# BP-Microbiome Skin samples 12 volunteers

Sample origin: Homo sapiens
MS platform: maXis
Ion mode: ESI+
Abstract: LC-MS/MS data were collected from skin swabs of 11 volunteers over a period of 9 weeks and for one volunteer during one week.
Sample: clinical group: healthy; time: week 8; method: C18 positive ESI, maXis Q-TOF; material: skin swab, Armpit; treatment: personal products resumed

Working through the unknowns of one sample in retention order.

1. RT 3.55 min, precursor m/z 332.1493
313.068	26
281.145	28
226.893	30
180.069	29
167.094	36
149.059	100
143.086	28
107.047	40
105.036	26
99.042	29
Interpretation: Tentative composition C18H22NO5+. Much of the strong signal is not assigned to this ion.

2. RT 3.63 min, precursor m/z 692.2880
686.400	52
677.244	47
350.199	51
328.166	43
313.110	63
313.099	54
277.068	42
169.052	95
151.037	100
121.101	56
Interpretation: Tentative composition C34H46NO14+. This scan alone may not settle the call. (p = 0.70)

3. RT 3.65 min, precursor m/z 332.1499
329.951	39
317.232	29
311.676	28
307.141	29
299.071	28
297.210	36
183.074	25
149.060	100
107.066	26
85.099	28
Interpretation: Tentative composition C18H22NO5+. Much of the strong signal is not assigned to this ion.

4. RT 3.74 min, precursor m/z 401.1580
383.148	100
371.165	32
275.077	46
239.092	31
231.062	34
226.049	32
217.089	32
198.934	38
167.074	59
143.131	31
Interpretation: Mass differences fit H2O to 383.148. Tentative composition C22H25O7+. This scan alone may not settle the call. Much of the strong signal is not assigned to this ion.

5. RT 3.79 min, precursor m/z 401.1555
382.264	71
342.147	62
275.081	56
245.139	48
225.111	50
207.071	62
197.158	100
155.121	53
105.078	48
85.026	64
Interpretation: Tentative composition C22H25O7+. This scan alone may not settle the call. Much of the strong signal is not assigned to this ion.

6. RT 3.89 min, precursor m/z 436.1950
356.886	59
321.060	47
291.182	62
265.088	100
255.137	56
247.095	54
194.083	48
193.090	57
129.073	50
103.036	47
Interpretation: Tentative composition C22H30NO8+. This scan alone may not settle the call.

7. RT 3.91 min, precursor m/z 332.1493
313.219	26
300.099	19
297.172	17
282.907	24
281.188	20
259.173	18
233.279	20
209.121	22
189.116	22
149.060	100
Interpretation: Tentative composition C18H22NO5+. Much of the strong signal is not assigned to this ion.

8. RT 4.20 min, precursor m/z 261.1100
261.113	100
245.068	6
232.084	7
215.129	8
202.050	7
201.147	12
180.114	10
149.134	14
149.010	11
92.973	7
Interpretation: Low-mass fragments fit 149.134 C11H17+.

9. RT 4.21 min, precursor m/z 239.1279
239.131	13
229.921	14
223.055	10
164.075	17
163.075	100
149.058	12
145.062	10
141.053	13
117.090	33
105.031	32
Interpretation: Likely formula C13H18O4 ([M+H]+, ion C13H19O4+). Likely class: Benzene and substituted derivatives. This scan alone may not settle the call. (p = 0.84).
Ranked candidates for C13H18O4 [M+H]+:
- 1-(2-hydroxypropoxy)propan-2-yl benzoate, CC(O)COCC(C)OC(=O)c1ccccc1 29%
- 1-(1-hydroxypropan-2-yloxy)propan-2-yl benzoate, CC(CO)OCC(C)OC(=O)c1ccccc1 6%
- something else 65%

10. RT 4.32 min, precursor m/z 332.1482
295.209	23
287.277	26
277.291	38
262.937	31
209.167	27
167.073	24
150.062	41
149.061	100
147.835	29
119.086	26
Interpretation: Tentative composition C18H22NO5+. This scan alone may not settle the call. Much of the strong signal is not assigned to this ion.

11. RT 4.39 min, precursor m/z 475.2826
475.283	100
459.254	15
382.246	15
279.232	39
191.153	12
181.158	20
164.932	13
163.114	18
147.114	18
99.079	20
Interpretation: Likely formula C23H42N2O6S ([M+H]+, ion C23H43N2O6S+). Likely class: Carboxylic acids and derivatives. This scan alone may not settle the call. (p = 0.74)

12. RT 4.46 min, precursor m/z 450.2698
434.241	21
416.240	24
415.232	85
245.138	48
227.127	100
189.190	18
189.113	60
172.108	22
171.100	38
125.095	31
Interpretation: Mass differences fit H2O + NH3 to 415.232. Tentative composition C21H40NO9+. (p = 0.74)

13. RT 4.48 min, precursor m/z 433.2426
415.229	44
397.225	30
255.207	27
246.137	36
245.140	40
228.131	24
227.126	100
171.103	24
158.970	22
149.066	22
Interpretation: Mass differences fit H2O to 415.229. Tentative composition C21H37O9+. This scan alone may not settle the call.

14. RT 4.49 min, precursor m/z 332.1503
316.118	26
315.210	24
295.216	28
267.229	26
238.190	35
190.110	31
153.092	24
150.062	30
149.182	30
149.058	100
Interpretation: Tentative composition C18H22NO5+. This scan alone may not settle the call. Much of the strong signal is not assigned to this ion.

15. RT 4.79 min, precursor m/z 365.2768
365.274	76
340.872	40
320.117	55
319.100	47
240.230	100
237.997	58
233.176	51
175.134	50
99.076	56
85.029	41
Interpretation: Tentative composition C19H38N2NaO3+. This scan alone may not settle the call.

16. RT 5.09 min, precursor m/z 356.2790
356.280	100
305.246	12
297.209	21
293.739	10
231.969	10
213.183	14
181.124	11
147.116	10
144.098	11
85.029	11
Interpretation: Assigned ions: 213.183 C13H25O2+, 147.116 C11H15+, 85.029 C4H5O2+. Tentative composition C20H38NO4+.

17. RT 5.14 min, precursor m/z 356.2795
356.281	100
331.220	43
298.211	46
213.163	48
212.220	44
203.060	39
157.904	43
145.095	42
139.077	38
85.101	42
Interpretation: The ion is C20H38NO4+. This scan alone may not settle the call. Much of the strong signal is not assigned to this ion.

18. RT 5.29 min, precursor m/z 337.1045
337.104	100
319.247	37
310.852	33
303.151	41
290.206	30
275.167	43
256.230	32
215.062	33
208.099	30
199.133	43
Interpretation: Tentative composition C18H18NaO5+. Another ion of the same compound would help confirm this. Much of the strong signal is not assigned to this ion.

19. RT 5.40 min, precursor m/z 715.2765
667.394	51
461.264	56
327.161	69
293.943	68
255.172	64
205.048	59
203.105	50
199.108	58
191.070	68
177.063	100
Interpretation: The ion is C40H43O12+. This scan alone may not settle the call. Much of the strong signal is not assigned to this ion.

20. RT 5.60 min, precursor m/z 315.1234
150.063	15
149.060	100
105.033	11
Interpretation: Likely Diethylene glycol dibenzoate, O=C(OCCOCCOC(=O)c1ccccc1)c1ccccc1 (C18H18O5, [M+H]+). (p = 0.84).
Ranked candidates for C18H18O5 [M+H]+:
- Diethylene glycol dibenzoate, O=C(OCCOCCOC(=O)c1ccccc1)c1ccccc1 84%
- something else 16%

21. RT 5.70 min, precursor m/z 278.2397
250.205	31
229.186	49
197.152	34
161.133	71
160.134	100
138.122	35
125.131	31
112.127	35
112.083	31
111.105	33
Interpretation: Unknown.

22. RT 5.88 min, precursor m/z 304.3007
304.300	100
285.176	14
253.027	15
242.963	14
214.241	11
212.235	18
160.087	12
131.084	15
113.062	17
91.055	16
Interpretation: Tentative composition C21H38N+.

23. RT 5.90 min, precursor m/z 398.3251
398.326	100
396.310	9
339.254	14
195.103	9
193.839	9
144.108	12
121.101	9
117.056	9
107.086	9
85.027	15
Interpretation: Tentative composition C23H44NO4+. This scan alone may not settle the call.

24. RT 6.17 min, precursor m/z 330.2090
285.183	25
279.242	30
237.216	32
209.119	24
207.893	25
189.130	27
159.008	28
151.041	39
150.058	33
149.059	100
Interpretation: Candidate ion formulas, none certain: C17H32NO3S+ (score 0.25, explains 50%).

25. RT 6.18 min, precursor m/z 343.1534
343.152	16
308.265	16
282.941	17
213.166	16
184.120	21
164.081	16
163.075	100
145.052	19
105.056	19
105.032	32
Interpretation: [M+H]+ of C20H22O5; probably Di(propylene glycol) dibenzoate, CC(COCC(C)OC(=O)c1ccccc1)OC(=O)c1ccccc1 or a near isomer. Much of the strong signal is not assigned to this ion.

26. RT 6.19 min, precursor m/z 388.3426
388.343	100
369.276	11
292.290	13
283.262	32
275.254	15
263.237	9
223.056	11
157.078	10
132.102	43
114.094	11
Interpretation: Fragment formulas: 283.262 C18H35O2+, 132.102 C6H14NO2+. Tentative composition C22H46NO4+.

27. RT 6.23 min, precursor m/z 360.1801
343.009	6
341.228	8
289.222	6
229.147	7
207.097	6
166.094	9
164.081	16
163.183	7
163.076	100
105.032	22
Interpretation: Fragments: 163.076 C10H11O2+, 105.032 C7H5O+. Tentative composition C20H26NO5+. (p = 0.84)

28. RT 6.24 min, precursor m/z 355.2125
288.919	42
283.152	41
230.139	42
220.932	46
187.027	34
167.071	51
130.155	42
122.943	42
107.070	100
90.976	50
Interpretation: Tentative composition C16H35O6S+. This scan alone may not settle the call. Much of the strong signal is not assigned to this ion.

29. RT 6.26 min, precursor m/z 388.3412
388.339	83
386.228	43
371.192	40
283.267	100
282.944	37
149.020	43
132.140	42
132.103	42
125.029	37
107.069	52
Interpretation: Tentative composition C22H46NO4+. This scan alone may not settle the call. Much of the strong signal is not assigned to this ion.

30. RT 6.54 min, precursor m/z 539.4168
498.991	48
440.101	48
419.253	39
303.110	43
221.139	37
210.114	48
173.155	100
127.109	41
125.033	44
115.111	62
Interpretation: Main product ions: 173.155 C10H21O2+, 115.111 C7H15O+. Tentative composition C28H59O9+. Much of the strong signal is not assigned to this ion.

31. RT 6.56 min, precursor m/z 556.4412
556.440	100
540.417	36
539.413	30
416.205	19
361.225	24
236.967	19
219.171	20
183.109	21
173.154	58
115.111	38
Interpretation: Mass differences fit NH3 to 539.413. Tentative composition C28H62NO9+. This scan alone may not settle the call. Much of the strong signal is not assigned to this ion.

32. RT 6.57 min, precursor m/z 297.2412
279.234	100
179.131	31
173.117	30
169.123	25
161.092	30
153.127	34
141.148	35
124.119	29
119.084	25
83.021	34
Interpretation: The ion is C18H33O3+. This scan alone may not settle the call. Much of the strong signal is not assigned to this ion.

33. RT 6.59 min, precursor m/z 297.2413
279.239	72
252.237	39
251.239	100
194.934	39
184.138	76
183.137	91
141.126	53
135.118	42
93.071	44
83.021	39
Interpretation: The ion is C18H33O3+. This scan alone may not settle the call.

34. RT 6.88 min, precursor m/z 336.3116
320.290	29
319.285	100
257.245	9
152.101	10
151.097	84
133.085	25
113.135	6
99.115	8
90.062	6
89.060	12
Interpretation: Mass differences fit NH3 to 319.285. [M+NH4]+ of C18H38O4; probably Triethylene Glycol Monododecyl Ether, CCCCCCCCCCCCOCCOCCOCCO or a near isomer. Likely class: Organooxygen compounds. (p = 0.78).
Ranked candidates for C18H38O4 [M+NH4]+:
- Triethylene Glycol Monododecyl Ether, CCCCCCCCCCCCOCCOCCOCCO 78%
- something else 22%
